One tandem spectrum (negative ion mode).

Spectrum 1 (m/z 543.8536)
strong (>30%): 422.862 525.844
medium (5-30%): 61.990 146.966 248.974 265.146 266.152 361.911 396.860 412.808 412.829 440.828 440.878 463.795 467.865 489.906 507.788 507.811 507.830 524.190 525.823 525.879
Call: Mass differences fit H2O to 525.844. No confident formula. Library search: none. The spectrum may be mixed. tR 10.3 min. Energy setting: 30.

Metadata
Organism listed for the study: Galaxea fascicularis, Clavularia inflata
Mass spectrometer: ABI Sciex 6600 TripleTOF
Treatment: control (27 °C)
Material: whole coral holobiont
Time: 72 h
Method: HILIC, negative mode
Run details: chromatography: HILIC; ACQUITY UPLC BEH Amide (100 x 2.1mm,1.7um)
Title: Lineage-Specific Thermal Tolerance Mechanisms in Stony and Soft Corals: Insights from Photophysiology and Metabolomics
